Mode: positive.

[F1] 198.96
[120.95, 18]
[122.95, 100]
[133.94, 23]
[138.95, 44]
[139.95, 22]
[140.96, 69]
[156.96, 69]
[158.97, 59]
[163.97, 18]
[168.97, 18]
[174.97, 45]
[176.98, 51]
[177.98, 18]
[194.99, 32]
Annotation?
Reads as inorganic or metal-containing ion. Confidence 0.65. tR 368 s.

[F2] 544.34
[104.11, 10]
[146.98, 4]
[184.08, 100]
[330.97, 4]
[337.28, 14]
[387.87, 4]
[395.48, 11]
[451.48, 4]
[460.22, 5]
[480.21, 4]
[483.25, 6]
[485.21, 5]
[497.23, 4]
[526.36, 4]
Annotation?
Fragment formulas: 184.08 C12H10NO+, 146.98 C4H4O4P+. A weak lead: LPC 20:4, C28H50NO7P, [M+H]+. Confidence 0.54. tR 361 s.

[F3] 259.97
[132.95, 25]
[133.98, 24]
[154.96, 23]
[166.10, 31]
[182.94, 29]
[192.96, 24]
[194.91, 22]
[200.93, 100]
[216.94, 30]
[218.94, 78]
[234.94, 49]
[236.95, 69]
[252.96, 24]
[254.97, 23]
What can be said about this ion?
Reads as inorganic or metal-containing ion. Confidence 0.65. tR 370 s.

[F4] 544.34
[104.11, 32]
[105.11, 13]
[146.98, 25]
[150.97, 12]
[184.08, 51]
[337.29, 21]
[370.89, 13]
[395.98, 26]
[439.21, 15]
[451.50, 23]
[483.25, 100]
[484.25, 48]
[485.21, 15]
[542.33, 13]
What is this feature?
Ion formula probably C28H51NO7P+. A better scan would help confirm this. tR 363 s.

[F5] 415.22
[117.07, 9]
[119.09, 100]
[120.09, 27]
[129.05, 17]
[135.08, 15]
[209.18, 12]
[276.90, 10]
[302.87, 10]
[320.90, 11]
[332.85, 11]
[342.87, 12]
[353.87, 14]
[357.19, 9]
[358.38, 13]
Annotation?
Main product ions: 135.08 C9H11O+, 129.05 C6H9O3+, 119.09 C9H11+. Ion formula probably C24H31O6+. Confidence 0.54. tR 333 s.

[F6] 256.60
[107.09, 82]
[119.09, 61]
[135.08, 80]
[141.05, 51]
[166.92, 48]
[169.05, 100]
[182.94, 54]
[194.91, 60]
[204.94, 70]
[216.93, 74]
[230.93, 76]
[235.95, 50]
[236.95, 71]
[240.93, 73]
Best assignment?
Reads as inorganic or metal-containing ion. Confidence 0.65. tR 350 s.

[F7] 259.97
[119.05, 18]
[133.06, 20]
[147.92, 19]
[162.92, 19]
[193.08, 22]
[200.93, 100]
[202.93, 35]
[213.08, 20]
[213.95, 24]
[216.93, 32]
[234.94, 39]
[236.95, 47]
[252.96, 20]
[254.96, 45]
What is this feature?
Reads as inorganic or metal-containing ion. Confidence 0.65. tR 352 s.

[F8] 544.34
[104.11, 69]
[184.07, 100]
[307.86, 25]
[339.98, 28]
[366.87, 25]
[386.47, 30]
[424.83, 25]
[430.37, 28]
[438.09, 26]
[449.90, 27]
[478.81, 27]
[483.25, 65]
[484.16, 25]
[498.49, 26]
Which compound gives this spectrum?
Ion formula probably C28H51NO7P+. A better scan would help confirm this. tR 369 s.

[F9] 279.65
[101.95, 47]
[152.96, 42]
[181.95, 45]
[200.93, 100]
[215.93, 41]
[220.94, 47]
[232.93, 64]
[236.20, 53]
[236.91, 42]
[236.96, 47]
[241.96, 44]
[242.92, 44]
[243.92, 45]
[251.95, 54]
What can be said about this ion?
Reads as inorganic or metal-containing ion. Confidence 0.65. tR 362 s.

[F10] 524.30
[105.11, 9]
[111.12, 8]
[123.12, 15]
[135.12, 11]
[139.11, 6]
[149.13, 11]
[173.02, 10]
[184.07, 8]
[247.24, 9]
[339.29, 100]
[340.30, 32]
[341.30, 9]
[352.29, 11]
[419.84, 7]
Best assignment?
Peaks explained: 149.13 C11H17+, 135.12 C10H15+. Ion formula probably C24H47NO9P+. tR 371 s.

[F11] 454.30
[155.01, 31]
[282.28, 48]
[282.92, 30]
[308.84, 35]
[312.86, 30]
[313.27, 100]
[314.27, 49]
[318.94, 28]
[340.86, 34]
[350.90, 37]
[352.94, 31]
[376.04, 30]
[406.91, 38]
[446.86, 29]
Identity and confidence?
Ion formula probably C21H45NO7P+. A better scan would help confirm this. tR 372 s.

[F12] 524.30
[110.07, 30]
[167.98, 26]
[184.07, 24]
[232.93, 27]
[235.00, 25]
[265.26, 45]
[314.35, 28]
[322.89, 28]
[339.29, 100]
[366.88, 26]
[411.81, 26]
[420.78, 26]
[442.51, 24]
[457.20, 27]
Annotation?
Ion formula probably C24H47NO9P+. A better scan would help confirm this. tR 374 s.

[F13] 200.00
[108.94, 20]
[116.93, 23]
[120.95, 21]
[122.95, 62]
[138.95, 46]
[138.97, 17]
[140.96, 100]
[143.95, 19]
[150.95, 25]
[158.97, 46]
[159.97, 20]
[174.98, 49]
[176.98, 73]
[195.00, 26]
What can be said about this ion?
Reads as inorganic or metal-containing ion. Confidence 0.80. tR 356 s.

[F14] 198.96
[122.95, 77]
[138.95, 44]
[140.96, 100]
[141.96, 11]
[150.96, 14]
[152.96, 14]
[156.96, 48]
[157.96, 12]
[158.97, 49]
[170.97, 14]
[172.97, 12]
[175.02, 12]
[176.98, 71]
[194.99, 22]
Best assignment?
Reads as inorganic or metal-containing ion. Confidence 0.80. tR 372 s.

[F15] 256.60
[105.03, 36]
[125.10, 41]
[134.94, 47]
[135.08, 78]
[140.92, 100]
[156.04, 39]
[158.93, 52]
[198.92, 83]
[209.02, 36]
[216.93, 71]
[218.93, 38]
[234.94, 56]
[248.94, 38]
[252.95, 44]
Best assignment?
Reads as inorganic or metal-containing ion. Confidence 0.65. tR 340 s.

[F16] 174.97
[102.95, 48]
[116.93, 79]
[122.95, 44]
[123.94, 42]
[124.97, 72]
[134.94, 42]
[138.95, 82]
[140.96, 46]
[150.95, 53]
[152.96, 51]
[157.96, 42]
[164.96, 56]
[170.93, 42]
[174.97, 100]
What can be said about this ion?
Reads as inorganic or metal-containing ion. Confidence 0.65. tR 343 s.

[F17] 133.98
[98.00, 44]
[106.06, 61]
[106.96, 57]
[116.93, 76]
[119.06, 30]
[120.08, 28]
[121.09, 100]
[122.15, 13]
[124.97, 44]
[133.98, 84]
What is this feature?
Reads as inorganic or metal-containing ion. Confidence 0.80. tR 367 s.

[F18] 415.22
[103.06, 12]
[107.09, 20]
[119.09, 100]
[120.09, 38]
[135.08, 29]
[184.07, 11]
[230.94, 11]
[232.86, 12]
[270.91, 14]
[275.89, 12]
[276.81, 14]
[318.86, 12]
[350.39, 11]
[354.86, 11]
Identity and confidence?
Ion formula probably C24H31O6+. A better scan would help confirm this. tR 331 s.

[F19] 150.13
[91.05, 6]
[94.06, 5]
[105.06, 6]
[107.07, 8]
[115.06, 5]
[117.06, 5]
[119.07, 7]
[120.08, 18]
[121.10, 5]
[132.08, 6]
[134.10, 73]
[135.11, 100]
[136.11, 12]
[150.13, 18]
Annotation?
Ion formula probably C10H16N+. A better scan would help confirm this. tR 336 s.

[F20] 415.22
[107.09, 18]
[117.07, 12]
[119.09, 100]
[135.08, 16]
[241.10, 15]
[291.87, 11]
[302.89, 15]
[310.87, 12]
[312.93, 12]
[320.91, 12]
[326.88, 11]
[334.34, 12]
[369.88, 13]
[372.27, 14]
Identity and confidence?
Ion formula probably C24H31O6+. A better scan would help confirm this. tR 332 s.

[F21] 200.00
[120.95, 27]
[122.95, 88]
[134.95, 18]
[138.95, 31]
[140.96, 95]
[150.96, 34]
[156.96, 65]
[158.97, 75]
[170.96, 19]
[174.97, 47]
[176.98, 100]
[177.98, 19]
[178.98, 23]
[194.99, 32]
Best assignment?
Reads as inorganic or metal-containing ion. Confidence 0.80. tR 353 s.

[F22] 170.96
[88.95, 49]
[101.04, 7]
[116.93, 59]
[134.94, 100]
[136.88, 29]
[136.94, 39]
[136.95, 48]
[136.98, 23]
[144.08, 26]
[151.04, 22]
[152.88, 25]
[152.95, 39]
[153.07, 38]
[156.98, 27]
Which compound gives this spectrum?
Reads as inorganic or metal-containing ion. Confidence 0.65. tR 328 s.

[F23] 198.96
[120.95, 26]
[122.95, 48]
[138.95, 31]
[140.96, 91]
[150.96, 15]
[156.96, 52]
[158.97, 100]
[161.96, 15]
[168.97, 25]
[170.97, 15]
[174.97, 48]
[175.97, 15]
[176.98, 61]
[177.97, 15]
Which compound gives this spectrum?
Reads as inorganic or metal-containing ion. Confidence 0.80. tR 341 s.

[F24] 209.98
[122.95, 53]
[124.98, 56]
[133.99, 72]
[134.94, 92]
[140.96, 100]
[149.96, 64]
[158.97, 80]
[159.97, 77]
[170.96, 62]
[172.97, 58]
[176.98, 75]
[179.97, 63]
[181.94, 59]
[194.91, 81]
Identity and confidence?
Reads as inorganic or metal-containing ion. Confidence 0.65. tR 330 s.

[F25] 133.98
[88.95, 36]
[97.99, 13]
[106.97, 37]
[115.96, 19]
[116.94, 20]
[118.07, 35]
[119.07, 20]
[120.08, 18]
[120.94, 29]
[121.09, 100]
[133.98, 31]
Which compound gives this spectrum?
Reads as inorganic or metal-containing ion. A better scan would help confirm this. Confidence 0.77. tR 364 s.

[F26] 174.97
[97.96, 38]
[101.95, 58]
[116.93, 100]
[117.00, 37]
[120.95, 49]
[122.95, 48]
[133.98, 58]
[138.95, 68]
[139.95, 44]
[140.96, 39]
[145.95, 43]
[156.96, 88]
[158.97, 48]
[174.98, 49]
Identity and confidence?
Reads as inorganic or metal-containing ion. Confidence 0.65. tR 344 s.

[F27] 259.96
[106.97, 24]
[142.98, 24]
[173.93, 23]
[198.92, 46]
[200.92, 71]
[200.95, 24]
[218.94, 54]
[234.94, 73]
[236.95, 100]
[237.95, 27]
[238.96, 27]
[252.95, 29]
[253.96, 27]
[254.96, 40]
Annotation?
Reads as inorganic or metal-containing ion. Confidence 0.65. tR 330 s.

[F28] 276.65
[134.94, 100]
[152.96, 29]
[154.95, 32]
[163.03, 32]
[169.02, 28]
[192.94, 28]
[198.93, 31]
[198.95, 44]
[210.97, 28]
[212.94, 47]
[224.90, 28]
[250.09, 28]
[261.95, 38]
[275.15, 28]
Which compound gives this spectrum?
Reads as inorganic or metal-containing ion. Confidence 0.65. tR 370 s.

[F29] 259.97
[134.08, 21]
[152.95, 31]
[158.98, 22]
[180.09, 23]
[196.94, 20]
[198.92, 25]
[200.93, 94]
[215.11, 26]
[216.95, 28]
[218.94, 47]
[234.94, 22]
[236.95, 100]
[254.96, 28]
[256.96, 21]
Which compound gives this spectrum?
Reads as inorganic or metal-containing ion. Confidence 0.65. tR 331 s.

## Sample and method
Organism or sample type: Homo sapiens
Acquired on: maXis
This injection: method: maXis qTOF, positive mode; clinical group: cystic fibrosis; extract: ethyl acetate then methanol; material: sputum
Project: 4y longitudinal
Tags: cystic fibrosis, sputum
